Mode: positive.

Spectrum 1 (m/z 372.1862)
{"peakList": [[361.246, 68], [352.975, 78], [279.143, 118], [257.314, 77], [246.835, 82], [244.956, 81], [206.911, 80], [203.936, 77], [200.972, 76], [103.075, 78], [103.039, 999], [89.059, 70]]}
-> Ion formula probably C14H30NO10+. Elutes at 140 s.
Peaks: 279.143 C12H23O7+ loss of C2H7NO3; 103.075 C5H11O2+; 103.039 C4H7O3+; 89.059 C4H9O2+
Ranked candidates for C14H26O10 [M+NH4]+: O=C(O)OCCCOCCOCCOCCOCCCOC(=O)O (0.12); other (0.88)

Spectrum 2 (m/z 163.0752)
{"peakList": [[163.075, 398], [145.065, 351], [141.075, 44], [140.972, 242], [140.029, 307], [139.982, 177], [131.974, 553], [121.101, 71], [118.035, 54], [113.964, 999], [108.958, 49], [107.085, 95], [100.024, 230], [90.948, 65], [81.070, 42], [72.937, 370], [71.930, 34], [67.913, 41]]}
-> Ion formula probably C10H11O2+. Much of the strong signal is not assigned to this ion. Elutes at 313 s.

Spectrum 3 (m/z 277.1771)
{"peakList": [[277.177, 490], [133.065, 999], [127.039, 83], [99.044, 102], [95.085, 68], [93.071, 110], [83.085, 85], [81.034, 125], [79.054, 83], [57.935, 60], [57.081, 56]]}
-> Ion formula probably C15H26NaO3+. This ion alone may not settle the call. Elutes at 332 s.
Peaks: 277.177 C15H26NaO3+ precursor; 133.065 C9H9O+; 127.039 C6H7O3+; 99.044 C5H7O2+; 95.085 C7H11+; 93.071 C7H9+; 83.085 C6H11+; 81.034 C5H5O+; 79.054 C6H7+

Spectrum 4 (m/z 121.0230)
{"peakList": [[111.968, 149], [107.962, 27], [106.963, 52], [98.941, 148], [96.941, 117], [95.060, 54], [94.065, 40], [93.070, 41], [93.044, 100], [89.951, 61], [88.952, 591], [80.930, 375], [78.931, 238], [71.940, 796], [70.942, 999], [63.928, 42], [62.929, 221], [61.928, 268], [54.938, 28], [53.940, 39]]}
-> Reads as inorganic or metal-containing ion. Elutes at 712 s.

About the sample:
Sample origin: Homo sapiens
Mass spectrometer: Q Exactive
Preparation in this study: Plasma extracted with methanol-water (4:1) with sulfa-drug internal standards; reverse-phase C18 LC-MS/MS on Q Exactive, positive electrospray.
Method: C18 positive mode Q Exactive
Time: Visit1
Sampling clock time: 8:05
Material: blood plasma
Clinical group: healthy baseline
Extract: methanol-water (4:1)
Title: ONR Primary - Human-Plasma
